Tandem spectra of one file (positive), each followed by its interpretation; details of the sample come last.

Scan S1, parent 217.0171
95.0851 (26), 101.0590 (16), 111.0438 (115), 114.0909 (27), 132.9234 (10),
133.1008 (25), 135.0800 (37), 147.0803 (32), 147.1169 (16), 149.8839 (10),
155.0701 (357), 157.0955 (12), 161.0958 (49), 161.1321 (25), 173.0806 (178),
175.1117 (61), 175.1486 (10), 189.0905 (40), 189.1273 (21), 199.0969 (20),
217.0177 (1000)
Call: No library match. No formula scored well. Low-mass fragments fit 111.0438 C6H7O2+. Eluted at 23.7 min.

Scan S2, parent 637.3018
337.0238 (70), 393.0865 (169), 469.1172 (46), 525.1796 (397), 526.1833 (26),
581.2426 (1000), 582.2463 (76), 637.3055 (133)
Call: Tentative composition C33H51O8P2+. This ion alone may not settle the call. Eluted at 22.7 min.
Peak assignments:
- 337.0238 C11H15O8P2+
- 393.0865 C15H23O8P2+
- 469.1172 C21H27O8P2+ loss of C12H24
- 525.1796 C25H35O8P2+ loss of C8H16
- 581.2426 C29H43O8P2+ loss of C4H8
- 637.3055 C33H51O8P2+ (precursor)

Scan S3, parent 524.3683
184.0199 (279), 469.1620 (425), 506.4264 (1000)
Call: Tentative composition C26H55NO7P+. This scan alone may not settle the call. Much of the strong signal is not assigned to this ion. Eluted at 23.4 min.

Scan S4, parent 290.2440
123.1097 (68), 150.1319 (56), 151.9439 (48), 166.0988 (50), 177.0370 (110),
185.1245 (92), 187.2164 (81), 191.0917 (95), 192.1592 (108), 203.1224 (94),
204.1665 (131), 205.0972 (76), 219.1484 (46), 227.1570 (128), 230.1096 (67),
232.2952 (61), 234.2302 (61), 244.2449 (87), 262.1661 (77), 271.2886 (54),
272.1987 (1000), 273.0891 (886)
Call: Ion formula C17H33NNaO+; adduct and structure open. This ion alone may not settle the call. Much of the strong signal is not assigned to this ion. Eluted at 22.2 min.

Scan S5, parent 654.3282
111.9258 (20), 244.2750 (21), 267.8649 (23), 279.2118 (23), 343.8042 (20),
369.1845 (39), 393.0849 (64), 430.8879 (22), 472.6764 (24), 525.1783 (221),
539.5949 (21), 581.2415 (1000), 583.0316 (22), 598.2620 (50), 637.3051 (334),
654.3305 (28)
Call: Tentative composition C33H54NO8P2+. Eluted at 22.7 min.
Ranked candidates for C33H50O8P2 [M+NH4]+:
- CC(C)(C)c1ccc(OP2(=O)OCC3(CO2)COP(=O)(Oc2ccc(C(C)(C)C)cc2C(C)(C)C)OC3)c(C(C)(C)C)c1: 33%
- something else: 67%
Peak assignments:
- 393.0849 C15H23O8P2+
- 525.1783 C25H35O8P2+ loss of C8H19N
- 581.2415 C29H43O8P2+ loss of C4H11N
- 637.3051 C33H51O8P2+ loss of NH3
- 654.3305 C33H54NO8P2+ (precursor)

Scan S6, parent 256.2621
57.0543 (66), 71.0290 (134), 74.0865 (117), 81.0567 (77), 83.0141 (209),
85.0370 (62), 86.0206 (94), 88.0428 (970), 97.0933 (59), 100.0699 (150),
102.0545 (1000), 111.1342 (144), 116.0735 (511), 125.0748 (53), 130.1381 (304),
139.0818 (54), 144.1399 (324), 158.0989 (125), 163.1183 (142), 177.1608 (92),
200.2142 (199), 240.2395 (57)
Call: Tentative composition C16H34NO+. This scan alone may not settle the call. Much of the strong signal is not assigned to this ion. Eluted at 23.6 min.

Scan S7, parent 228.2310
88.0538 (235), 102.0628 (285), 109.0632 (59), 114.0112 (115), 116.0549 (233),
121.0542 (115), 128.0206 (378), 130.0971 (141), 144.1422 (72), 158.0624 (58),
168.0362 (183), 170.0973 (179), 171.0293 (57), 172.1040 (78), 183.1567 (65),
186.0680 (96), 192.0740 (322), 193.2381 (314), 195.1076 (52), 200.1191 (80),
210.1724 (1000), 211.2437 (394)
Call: Tentative composition C14H30NO+. Much of the strong signal is not assigned to this ion. Eluted at 23.6 min.

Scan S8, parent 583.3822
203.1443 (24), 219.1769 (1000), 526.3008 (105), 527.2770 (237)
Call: Tentative composition C33H51N4O5+. This ion alone may not settle the call. Much of the strong signal is not assigned to this ion. Eluted at 22.7 min.

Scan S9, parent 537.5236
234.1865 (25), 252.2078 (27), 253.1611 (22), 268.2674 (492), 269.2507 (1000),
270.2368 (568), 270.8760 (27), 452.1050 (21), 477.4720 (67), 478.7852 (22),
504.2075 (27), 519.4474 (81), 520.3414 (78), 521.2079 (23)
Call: Tentative composition C34H67N2O2+. What was isolated is the M+2 isotope of that ion. Eluted at 22.6 min.

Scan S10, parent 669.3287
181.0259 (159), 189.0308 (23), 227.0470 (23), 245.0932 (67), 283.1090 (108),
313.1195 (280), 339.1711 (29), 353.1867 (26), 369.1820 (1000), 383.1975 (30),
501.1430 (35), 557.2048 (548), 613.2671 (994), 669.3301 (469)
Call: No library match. Ranked ion formulas (unconfirmed): C41H46N2NaO5+ 0.15. Losses from the precursor: C4H8 to 613.2671. Eluted at 23.6 min.

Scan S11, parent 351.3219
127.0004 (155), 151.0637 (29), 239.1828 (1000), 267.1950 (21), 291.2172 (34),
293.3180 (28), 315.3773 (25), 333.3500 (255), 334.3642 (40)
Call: Tentative composition C19H39N6+. This scan alone may not settle the call. Much of the strong signal is not assigned to this ion. Eluted at 22.4 min.

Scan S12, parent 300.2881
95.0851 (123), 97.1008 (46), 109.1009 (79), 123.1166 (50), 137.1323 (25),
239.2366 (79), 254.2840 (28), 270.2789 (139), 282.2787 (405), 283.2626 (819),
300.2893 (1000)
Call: Likely Palmitoylethanolamide, CCCCCCCCCCCCCCCC(=O)NCCO or a close isomer (C18H37NO2, [M+H]+). Eluted at 22.7 min.
Ranked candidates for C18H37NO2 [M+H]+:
- Palmitoylethanolamide, CCCCCCCCCCCCCCCC(=O)NCCO: 73%
- 2-aminoethyl hexadecanoate, CCCCCCCCCCCCCCCC(=O)OCCN: 4%
- something else: 23%
Peak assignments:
- 95.0851 C7H11+
- 97.1008 C7H13+
- 109.1009 C8H13+ loss of C10H25NO2
- 123.1166 C9H15+ loss of C9H23NO2
- 239.2366 C16H31O+ loss of C2H7NO
- 270.2789 C17H36NO+ loss of CH2O
- 282.2787 C18H36NO+ loss of H2O
- 283.2626 C18H35O2+ loss of NH3
- 300.2893 C18H38NO2+ (precursor)

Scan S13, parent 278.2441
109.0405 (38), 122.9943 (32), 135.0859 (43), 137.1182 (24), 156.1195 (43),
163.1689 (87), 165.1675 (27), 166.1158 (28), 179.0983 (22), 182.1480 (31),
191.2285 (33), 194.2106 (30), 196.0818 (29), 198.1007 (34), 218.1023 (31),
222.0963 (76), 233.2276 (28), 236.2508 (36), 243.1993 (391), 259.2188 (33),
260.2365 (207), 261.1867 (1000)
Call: Tentative composition C16H33NNaO+. This ion alone may not settle the call. Much of the strong signal is not assigned to this ion. Eluted at 23.4 min.

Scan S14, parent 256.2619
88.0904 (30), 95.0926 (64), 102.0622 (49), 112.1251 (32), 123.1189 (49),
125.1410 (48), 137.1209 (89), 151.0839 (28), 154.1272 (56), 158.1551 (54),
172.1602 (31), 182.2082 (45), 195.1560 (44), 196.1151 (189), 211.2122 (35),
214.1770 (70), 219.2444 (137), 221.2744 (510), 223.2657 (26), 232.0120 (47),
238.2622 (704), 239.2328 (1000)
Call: Tentative composition C16H34NO+. Much of the strong signal is not assigned to this ion. Eluted at 22.5 min.

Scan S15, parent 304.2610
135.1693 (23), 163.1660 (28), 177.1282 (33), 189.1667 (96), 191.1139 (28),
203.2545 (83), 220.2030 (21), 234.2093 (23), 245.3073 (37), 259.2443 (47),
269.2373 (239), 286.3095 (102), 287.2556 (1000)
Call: Ion formula C20H34NO+; adduct and structure open. This scan alone may not settle the call. Much of the strong signal is not assigned to this ion. Eluted at 22.2 min.

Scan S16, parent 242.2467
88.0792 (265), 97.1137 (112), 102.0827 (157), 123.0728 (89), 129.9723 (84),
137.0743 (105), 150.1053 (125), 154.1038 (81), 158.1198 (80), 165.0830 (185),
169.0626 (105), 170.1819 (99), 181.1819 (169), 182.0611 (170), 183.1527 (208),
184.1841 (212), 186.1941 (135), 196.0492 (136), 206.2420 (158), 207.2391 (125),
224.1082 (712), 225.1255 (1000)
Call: Tentative composition C15H32NO+. This scan alone may not settle the call. Much of the strong signal is not assigned to this ion. Eluted at 22.2 min.

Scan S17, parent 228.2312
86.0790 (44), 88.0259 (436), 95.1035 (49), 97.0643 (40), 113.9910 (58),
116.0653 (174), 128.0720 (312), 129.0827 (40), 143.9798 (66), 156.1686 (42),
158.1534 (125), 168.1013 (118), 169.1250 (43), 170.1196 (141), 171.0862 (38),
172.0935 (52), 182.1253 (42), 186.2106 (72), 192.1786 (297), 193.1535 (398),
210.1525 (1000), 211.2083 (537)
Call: Tentative composition C14H30NO+. Much of the strong signal is not assigned to this ion. Eluted at 22.5 min.

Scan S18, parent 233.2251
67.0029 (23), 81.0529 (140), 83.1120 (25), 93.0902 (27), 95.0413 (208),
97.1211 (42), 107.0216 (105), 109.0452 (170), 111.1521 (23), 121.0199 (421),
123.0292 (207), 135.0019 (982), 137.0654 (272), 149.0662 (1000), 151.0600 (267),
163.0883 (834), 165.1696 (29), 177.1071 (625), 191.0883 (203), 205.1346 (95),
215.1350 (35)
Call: Ion formula C17H29+; adduct and structure open. This scan alone may not settle the call. Much of the strong signal is not assigned to this ion. Eluted at 22.3 min.

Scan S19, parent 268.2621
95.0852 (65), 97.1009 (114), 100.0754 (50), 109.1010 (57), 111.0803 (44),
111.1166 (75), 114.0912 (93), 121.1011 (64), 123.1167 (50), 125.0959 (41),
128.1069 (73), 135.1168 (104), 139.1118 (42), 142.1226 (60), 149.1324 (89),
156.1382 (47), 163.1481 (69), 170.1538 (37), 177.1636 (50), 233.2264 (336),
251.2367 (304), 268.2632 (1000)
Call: Likely the lipid FA 17:1 amide (C17H33NO, [M+H]+). Eluted at 22.7 min.
Peak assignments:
- 95.0852 C7H11+ loss of C10H23NO
- 97.1009 C7H13+ loss of C10H21NO
- 100.0754 C5H10NO+ loss of C12H24
- 109.1010 C8H13+ loss of C9H21NO
- 111.0803 C7H11O+ loss of C10H23N
- 111.1166 C8H15+ loss of C9H19NO
- 114.0912 C6H12NO+ loss of C11H22
- 121.1011 C9H13+ loss of C8H21NO
- 123.1167 C9H15+ loss of C8H19NO
- 125.0959 C8H13O+ loss of C9H21N
- 128.1069 C7H14NO+ loss of C10H20
- 135.1168 C10H15+ loss of C7H19NO
- 139.1118 C9H15O+ loss of C8H19N
- 142.1226 C8H16NO+ loss of C9H18
- 156.1382 C9H18NO+ loss of C8H16
- 170.1538 C10H20NO+ loss of C7H14
- 233.2264 C17H29+ loss of H2O + NH3
- 251.2367 C17H31O+ loss of NH3
- 268.2632 C17H34NO+ (precursor)

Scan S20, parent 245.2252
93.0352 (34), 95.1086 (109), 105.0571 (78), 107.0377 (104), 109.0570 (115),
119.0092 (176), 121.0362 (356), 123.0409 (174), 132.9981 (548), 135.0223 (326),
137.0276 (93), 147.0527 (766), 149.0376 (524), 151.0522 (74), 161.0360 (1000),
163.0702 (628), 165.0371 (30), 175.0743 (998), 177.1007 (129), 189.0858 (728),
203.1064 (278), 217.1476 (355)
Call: Ion formula C18H29+; adduct and structure open. This ion alone may not settle the call. Much of the strong signal is not assigned to this ion. Eluted at 22.5 min.

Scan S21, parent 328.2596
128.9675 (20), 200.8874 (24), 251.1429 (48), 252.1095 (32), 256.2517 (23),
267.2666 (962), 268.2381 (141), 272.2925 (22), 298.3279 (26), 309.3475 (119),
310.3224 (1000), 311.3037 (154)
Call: Tentative composition C20H35NNaO+. This ion alone may not settle the call. Eluted at 23.5 min.

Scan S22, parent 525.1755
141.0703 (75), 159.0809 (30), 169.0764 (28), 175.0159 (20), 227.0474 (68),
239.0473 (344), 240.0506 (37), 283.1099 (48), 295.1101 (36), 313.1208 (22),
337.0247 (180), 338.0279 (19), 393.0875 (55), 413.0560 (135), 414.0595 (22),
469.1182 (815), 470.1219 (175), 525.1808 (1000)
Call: Tentative composition C25H35O8P2+. This scan alone may not settle the call. Eluted at 23.0 min.
Ranked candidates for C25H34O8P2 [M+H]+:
- CC(C)(C)c1ccc(OP2(=O)OCC3(CO2)COP(=O)(Oc2ccc(C(C)(C)C)cc2)OC3)cc1 (in silico): 7%
- CC(C)(C)c1ccccc1OP1(=O)OCC2(CO1)COP(=O)(Oc1ccccc1C(C)(C)C)OC2 (in silico): 3%
- something else: 90%
Peak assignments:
- 141.0703 C11H9+
- 227.0474 C10H12O4P+
- 239.0473 C11H12O4P+
- 283.1099 C14H20O4P+
- 337.0247 C11H15O8P2+ loss of C14H20
- 413.0560 C17H19O8P2+ loss of C8H16
- 469.1182 C21H27O8P2+ loss of C4H8
- 525.1808 C25H35O8P2+ (precursor)

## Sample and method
Source: Homo sapiens
Acquired on: LTQ Orbitrap Velos
Treatment: mock infection
Method: lipidomics, positive mode
Time: 18 hours
Material: Calu-3 2B4 cells
Data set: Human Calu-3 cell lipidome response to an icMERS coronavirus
